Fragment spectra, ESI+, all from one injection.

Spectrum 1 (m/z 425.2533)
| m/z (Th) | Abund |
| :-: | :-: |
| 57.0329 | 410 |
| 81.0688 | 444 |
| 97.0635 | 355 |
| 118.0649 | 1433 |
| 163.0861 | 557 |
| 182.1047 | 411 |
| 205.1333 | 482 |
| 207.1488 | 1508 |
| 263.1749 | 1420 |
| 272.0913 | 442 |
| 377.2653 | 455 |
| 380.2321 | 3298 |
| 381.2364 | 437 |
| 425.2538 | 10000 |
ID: Mass differences fit CH3NO to 380.2321. By mass alone: 118.0649 C8H8N+, 57.0329 C3H5O+. Ranked ion formulas (unconfirmed): C24H33N4O3+ (score 0.43, explains 69%). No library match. Observed at 328 s.

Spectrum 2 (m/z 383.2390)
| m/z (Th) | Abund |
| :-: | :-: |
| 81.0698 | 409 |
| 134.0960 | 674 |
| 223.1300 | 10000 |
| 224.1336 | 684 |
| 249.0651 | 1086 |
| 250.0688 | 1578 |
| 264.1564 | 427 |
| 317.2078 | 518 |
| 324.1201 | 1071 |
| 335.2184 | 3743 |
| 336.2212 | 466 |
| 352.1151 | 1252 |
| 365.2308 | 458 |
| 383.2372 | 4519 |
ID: Ion C19H36NaO6+, likely [M+Na]+ of C19H36O6; structure open. This scan alone may not settle the call. Observed at 329 s.
Peak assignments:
- 81.0698 C6H9+
- 223.1300 C11H20NaO3+
- 335.2184 C18H32NaO4+ loss of CH4O2
- 383.2372 C19H36NaO6+ precursor

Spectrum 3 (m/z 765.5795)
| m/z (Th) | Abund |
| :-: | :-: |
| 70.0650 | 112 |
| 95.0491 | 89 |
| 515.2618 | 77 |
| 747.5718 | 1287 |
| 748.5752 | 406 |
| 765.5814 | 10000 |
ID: By mass alone: 95.0491 C6H7O+, 70.0650 C4H8N+. No formula scored well. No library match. Observed at 330 s.

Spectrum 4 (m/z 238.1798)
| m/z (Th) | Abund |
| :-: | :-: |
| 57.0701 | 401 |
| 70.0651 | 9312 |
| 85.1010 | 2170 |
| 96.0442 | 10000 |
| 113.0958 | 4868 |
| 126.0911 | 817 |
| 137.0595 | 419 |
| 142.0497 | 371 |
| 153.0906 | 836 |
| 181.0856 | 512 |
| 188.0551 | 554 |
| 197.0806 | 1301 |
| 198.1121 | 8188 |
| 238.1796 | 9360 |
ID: By mass alone: 126.0911 C7H12NO+, 113.0958 C7H13O+, 96.0442 C5H6NO+, 85.1010 C6H13+, 70.0651 C4H8N+. No formula scored well. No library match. Observed at 331 s.

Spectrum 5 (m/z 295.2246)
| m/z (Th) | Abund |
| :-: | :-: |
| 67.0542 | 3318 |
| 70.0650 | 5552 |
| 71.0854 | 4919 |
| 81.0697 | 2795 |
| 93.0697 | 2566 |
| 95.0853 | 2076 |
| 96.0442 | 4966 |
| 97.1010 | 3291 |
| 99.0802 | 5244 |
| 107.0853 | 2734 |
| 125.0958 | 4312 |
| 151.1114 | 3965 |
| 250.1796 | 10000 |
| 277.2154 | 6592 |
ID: By mass alone: 151.1114 C10H15O+, 125.0958 C8H13O+, 107.0853 C8H11+, 99.0802 C6H11O+, 97.1010 C7H13+, 95.0853 C7H11+, 93.0697 C7H9+, 81.0697 C6H9+, 71.0854 C5H11+, 70.0650 C4H8N+, 67.0542 C5H7+. No formula scored well. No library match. Observed at 333 s.

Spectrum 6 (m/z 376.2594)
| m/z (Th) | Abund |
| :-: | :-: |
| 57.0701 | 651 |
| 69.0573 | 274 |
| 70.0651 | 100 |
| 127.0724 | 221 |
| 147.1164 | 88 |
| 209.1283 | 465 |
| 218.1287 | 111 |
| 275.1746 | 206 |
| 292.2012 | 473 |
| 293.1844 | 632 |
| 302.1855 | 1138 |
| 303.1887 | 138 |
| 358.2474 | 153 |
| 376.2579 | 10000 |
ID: Likely CC(C)(C)C(=O)Nc1cc(NC(=O)C(C)(C)C)cc(NC(=O)C(C)(C)C)c1 (C21H33N3O3, [M+H]+). Observed at 334 s.
Chance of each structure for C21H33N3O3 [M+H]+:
- CC(C)(C)C(=O)Nc1cc(NC(=O)C(C)(C)C)cc(NC(=O)C(C)(C)C)c1 0.74
- something else 0.26
Peak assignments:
- 57.0701 C4H9+ (*C(C)(C)C)
- 70.0651 C4H8N+
- 147.1164 C11H15+
- 209.1283 C11H17N2O2+
- 218.1287 C12H16N3O+
- 275.1746 C16H23N2O2+ (*c1cc(NC(=O)C(C)(C)C)cc(NC(=O)C(C)(C)C)c1)
- 292.2012 C16H26N3O2+ (*Nc1cc(NC(=O)C(C)(C)C)cc(NC(=O)C(C)(C)C)c1)
- 293.1844 C16H25N2O3+ loss of C5H9N
- 302.1855 C17H24N3O2+ loss of C4H10O
- 358.2474 C21H32N3O2+ loss of H2O
- 376.2579 C21H34N3O3+ precursor

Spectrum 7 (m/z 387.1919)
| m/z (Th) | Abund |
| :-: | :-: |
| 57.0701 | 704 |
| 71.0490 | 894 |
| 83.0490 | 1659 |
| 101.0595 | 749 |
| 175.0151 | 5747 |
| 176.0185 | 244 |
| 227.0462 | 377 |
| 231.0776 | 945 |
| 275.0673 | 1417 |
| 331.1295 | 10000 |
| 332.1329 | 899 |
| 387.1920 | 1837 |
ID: Tentative composition C21H27N2O5+. Observed at 339 s.

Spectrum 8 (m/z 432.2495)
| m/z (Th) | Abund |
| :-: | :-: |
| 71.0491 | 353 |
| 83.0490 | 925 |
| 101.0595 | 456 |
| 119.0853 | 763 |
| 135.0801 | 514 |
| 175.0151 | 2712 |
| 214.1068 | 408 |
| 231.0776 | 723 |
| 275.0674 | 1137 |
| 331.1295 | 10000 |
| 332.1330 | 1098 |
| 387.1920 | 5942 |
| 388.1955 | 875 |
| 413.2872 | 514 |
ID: Mass differences fit C2H7N to 387.1920. By mass alone: 135.0801 C9H11O+, 119.0853 C9H11+, 83.0490 C5H7O+. Ranked ion formulas (unconfirmed): C21H39NO6P+ (score 0.30, explains 83%). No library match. Observed at 340 s.

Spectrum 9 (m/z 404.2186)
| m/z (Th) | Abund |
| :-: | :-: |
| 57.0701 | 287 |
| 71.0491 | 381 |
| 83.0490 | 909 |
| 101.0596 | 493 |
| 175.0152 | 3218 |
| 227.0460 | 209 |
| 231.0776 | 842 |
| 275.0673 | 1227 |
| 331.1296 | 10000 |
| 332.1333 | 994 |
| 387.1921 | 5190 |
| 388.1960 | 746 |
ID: Likely metal adduct ion. Observed at 340 s.

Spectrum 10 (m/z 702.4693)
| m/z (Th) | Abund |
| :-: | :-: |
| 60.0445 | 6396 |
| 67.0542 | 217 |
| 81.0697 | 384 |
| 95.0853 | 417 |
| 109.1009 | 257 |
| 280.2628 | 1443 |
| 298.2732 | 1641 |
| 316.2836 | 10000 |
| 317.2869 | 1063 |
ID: Ranked ion formulas (unconfirmed): C36H68N3O8S+ (score 0.52, explains 97%). Assuming C36H68N3O8S+: peaks explained: 316.2836 C18H38NO3+, 298.2732 C18H36NO2+, 280.2628 C18H34NO+, 95.0853 C7H11+, 60.0445 C2H6NO+. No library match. Observed at 342 s.

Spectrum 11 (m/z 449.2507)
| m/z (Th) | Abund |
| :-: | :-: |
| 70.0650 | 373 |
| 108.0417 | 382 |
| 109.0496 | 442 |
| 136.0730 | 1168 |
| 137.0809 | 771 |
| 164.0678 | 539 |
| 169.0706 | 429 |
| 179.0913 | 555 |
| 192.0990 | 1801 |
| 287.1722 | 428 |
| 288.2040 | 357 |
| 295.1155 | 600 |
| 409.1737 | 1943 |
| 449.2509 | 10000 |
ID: By mass alone: 137.0809 C5H13O4+, 109.0496 C3H9O4+, 70.0650 C4H8N+. No formula scored well. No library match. Observed at 344 s.

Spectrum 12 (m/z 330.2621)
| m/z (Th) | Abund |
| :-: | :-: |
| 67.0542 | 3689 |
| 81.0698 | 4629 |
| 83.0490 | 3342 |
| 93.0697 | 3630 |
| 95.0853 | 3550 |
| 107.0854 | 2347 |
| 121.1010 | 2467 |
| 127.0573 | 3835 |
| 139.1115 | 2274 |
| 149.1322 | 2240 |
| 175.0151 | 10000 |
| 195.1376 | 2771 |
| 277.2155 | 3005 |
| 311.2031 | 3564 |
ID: Ion C18H36NO4+, likely [M+NH4]+ of C18H32O4; structure open. This scan alone may not settle the call. Observed at 344 s.
Peak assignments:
- 67.0542 C5H7+
- 81.0698 C6H9+
- 83.0490 C5H7O+
- 93.0697 C7H9+
- 95.0853 C7H11+
- 107.0854 C8H11+
- 121.1010 C9H13+
- 139.1115 C9H15O+
- 149.1322 C11H17+
- 277.2155 C18H29O2+ loss of 2 H2O + NH3

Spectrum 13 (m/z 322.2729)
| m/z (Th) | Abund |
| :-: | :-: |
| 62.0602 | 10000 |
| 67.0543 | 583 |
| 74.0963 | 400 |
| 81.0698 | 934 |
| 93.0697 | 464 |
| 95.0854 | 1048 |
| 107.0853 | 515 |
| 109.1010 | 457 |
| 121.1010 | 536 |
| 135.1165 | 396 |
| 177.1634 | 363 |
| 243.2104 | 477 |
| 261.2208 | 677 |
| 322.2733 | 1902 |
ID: A weak lead: NAE 18:3, C20H35NO2, [M+H]+. Observed at 345 s.
Peak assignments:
- 62.0602 C2H8NO+
- 67.0543 C5H7+
- 81.0698 C6H9+
- 93.0697 C7H9+
- 95.0854 C7H11+
- 107.0853 C8H11+
- 109.1010 C8H13+
- 121.1010 C9H13+
- 243.2104 C18H27+ loss of C2H9NO2
- 261.2208 C18H29O+ loss of C2H7NO
- 322.2733 C20H36NO2+ precursor

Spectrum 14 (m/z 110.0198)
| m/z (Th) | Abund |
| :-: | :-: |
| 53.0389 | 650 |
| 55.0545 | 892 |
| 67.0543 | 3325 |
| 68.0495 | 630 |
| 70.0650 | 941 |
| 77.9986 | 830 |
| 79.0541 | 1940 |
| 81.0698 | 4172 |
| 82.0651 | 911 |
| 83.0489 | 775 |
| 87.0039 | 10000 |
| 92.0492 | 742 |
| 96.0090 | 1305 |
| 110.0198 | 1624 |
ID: No formula scored well. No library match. Observed at 345 s.

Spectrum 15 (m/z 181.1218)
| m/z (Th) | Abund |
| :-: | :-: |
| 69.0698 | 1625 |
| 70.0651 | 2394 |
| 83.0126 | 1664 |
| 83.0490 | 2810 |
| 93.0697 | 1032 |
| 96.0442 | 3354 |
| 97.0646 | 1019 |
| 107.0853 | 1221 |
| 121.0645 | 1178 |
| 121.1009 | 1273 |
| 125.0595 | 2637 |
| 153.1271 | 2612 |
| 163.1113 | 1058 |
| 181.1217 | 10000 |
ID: Mass differences fit H2O to 163.1113, CO to 153.1271, C4H8 to 125.0595, C2H4O2 to 121.1009. By mass alone: 163.1113 C11H15O+, 153.1271 C10H17O+, 125.0595 C7H9O2+, 121.1009 C9H13+, 121.0645 C8H9O+, 107.0853 C8H11+, 97.0646 C6H9O+, 93.0697 C7H9+, 83.0490 C5H7O+, 83.0126 C4H3O2+, 69.0698 C5H9+. No formula scored well. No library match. Observed at 345 s.

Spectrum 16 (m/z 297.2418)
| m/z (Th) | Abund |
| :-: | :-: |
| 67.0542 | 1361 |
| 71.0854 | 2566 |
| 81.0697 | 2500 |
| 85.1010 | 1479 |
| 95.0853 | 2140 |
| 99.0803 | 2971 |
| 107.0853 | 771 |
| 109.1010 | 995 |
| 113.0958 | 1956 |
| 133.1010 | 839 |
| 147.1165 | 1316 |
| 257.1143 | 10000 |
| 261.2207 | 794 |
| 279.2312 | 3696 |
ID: The ion is C18H33O3+. Observed at 346 s.
Peak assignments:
- 67.0542 C5H7+
- 71.0854 C5H11+
- 81.0697 C6H9+
- 85.1010 C6H13+
- 95.0853 C7H11+
- 99.0803 C6H11O+
- 107.0853 C8H11+
- 109.1010 C8H13+
- 113.0958 C7H13O+
- 133.1010 C10H13+
- 147.1165 C11H15+
- 261.2207 C18H29O+ loss of 2 H2O
- 279.2312 C18H31O2+ loss of H2O

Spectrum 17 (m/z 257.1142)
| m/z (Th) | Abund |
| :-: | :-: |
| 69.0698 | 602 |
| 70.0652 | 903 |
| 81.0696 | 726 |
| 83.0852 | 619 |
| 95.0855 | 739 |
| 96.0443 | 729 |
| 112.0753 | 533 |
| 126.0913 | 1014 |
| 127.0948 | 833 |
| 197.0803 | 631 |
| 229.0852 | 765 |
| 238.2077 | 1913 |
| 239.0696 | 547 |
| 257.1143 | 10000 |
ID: By mass alone: 126.0913 C7H12NO+, 112.0753 C6H10NO+, 96.0443 C5H6NO+, 95.0855 C7H11+, 83.0852 C6H11+, 81.0696 C6H9+, 70.0652 C4H8N+, 69.0698 C5H9+. No formula scored well. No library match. Observed at 347 s.

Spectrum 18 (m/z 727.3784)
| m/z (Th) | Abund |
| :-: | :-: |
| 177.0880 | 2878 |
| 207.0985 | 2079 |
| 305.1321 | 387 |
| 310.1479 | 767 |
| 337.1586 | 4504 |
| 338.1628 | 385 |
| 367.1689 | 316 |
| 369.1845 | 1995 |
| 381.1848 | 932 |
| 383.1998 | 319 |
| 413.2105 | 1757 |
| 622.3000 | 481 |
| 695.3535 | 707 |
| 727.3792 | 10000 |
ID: Tentative composition C27H52N12NaO10+. Observed at 347 s.
Chance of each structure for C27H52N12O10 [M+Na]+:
- COCN(COC)c1nc(N(COC)COC)nc(N(COC)CN(COC)c2nc(N(COC)COC)nc(N(COC)COC)n2)n1 0.46
- something else 0.54
Peak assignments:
- 622.3000 C23H41N11NaO8+
- 695.3535 C26H48N12NaO9+ loss of CH4O
- 727.3792 C27H52N12NaO10+ precursor

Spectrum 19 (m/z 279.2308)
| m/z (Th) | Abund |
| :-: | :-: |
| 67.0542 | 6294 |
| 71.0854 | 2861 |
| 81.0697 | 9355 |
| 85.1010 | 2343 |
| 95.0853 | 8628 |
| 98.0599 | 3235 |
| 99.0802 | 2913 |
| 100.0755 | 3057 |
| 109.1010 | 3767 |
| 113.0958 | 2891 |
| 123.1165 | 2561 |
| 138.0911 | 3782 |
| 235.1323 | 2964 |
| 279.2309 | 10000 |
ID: By mass alone: 123.1165 C9H15+, 113.0958 C7H13O+, 109.1010 C8H13+, 99.0802 C6H11O+, 95.0853 C7H11+, 85.1010 C6H13+, 81.0697 C6H9+, 71.0854 C5H11+, 67.0542 C5H7+. No formula scored well. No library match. Observed at 347 s.

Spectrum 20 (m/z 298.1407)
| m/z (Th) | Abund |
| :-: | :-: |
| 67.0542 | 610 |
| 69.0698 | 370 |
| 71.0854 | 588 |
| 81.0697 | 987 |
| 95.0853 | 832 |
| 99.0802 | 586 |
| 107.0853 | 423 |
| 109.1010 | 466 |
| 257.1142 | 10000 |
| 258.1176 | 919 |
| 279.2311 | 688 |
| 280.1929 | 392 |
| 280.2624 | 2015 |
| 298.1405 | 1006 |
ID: By mass alone: 99.0802 C6H11O+, 95.0853 C7H11+, 81.0697 C6H9+, 71.0854 C5H11+, 67.0542 C5H7+. No formula scored well. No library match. Observed at 348 s.

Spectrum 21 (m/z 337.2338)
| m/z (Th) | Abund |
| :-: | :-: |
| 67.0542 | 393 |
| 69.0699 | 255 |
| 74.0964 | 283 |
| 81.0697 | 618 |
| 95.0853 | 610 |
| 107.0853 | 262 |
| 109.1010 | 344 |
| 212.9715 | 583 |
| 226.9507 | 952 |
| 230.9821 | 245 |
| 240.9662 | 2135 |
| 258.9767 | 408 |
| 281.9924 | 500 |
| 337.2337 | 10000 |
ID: Tentative composition C18H34NaO4+. Observed at 348 s.

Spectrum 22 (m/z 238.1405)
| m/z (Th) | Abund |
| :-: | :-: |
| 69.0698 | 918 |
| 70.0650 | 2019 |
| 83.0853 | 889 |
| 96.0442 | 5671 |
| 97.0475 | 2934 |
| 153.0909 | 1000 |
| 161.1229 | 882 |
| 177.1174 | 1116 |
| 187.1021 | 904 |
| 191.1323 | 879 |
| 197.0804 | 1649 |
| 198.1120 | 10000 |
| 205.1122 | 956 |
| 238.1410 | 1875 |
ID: By mass alone: 83.0853 C6H11+, 70.0650 C4H8N+, 69.0698 C5H9+. No formula scored well. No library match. Observed at 348 s.

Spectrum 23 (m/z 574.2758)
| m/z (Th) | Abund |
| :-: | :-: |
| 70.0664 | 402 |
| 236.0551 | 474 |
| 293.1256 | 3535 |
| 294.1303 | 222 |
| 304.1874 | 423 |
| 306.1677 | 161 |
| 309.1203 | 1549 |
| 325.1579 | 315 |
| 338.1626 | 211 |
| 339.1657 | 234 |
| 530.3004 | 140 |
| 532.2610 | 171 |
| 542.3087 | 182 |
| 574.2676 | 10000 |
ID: Ranked ion formulas (unconfirmed): C32H41NNaO7+ (score 0.17, explains 74%). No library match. Observed at 349 s.

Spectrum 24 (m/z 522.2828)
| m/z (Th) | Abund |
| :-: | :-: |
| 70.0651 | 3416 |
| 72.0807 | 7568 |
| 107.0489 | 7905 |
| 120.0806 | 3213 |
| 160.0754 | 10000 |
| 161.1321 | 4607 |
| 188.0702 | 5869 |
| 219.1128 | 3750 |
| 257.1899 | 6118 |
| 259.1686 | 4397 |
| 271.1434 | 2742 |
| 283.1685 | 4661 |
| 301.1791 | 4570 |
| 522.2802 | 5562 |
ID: By mass alone: 161.1321 C12H17+, 120.0806 C8H10N+, 107.0489 C7H7O+, 72.0807 C4H10N+, 70.0651 C4H8N+. No formula scored well. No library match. Observed at 349 s.

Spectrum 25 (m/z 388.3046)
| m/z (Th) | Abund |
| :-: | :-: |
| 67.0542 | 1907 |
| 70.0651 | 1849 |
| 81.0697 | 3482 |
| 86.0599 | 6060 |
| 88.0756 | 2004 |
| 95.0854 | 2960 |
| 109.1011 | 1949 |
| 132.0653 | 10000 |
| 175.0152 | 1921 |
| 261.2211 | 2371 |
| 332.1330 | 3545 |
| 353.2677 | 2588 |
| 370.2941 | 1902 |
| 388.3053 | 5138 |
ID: The ion is C21H42NO5+. This scan alone may not settle the call. Observed at 351 s.
Peak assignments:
- 67.0542 C5H7+
- 70.0651 C4H8N+
- 81.0697 C6H9+
- 86.0599 C4H8NO+
- 88.0756 C4H10NO+
- 95.0854 C7H11+
- 109.1011 C8H13+
- 132.0653 C5H10NO3+
- 261.2211 C18H29O+
- 353.2677 C21H37O4+ loss of H2O + NH3
- 370.2941 C21H40NO4+ loss of H2O
- 388.3053 C21H42NO5+ precursor

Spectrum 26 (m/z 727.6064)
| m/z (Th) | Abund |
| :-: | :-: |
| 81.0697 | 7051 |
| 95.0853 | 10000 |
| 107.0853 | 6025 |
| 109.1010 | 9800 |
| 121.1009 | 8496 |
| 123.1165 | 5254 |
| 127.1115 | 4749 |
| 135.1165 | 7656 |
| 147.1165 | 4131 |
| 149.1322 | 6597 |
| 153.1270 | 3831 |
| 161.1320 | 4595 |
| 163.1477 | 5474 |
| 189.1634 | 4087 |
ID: Ranked ion formulas (unconfirmed): C43H83O8+ (score 0.86, explains 100%). Top candidate: [M+H]+ of C43H82O8. Assuming C43H83O8+: fragments: 189.1634 C14H21+, 163.1477 C12H19+, 161.1320 C12H17+, 153.1270 C10H17O+, 149.1322 C11H17+, 147.1165 C11H15+, 135.1165 C10H15+, 127.1115 C8H15O+, 123.1165 C9H15+, 121.1009 C9H13+, 109.1010 C8H13+, 107.0853 C8H11+, 95.0853 C7H11+, 81.0697 C6H9+. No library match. Observed at 352 s.

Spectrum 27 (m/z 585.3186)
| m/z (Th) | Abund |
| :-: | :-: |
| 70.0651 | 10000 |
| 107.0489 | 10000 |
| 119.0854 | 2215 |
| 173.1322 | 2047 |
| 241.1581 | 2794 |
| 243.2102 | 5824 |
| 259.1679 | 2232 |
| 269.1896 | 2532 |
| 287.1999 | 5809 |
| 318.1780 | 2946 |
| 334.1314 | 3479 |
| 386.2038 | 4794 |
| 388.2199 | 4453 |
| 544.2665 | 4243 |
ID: By mass alone: 173.1322 C13H17+, 119.0854 C9H11+, 107.0489 C7H7O+, 70.0651 C4H8N+. No formula scored well. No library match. Observed at 353 s.

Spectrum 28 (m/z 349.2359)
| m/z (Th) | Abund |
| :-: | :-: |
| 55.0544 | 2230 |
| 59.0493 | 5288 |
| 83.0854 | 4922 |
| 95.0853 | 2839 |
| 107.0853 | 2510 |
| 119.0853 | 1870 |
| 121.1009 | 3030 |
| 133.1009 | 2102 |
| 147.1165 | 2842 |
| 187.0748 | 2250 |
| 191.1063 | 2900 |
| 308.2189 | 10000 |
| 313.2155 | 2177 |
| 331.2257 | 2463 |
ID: The ion is C21H33O4+. Observed at 353 s.
Peak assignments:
- 55.0544 C4H7+
- 59.0493 C3H7O+
- 83.0854 C6H11+
- 95.0853 C7H11+
- 107.0853 C8H11+
- 119.0853 C9H11+
- 121.1009 C9H13+
- 133.1009 C10H13+
- 147.1165 C11H15+
- 187.0748 C12H11O2+
- 191.1063 C12H15O2+
- 313.2155 C21H29O2+ loss of 2 H2O
- 331.2257 C21H31O3+ loss of H2O

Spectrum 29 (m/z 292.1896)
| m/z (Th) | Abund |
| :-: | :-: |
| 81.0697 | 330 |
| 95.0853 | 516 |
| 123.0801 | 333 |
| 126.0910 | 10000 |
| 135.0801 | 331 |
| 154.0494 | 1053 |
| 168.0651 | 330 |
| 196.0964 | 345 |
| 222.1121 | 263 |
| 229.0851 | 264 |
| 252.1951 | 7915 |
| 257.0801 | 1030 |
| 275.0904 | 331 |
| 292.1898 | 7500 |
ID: Ion C17H26NO3+, likely [M+H]+ of C17H25NO3; structure open. Observed at 354 s.
Peak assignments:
- 95.0853 C7H11+
- 126.0910 C7H12NO+
- 154.0494 C7H8NO3+
- 292.1898 C17H26NO3+ precursor

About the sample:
Source given for the study: Alternaria
Instrument: Q Exactive
Run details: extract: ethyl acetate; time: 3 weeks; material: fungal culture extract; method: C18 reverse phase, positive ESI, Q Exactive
Data set: Chemical and Genetic Fungal Diversity
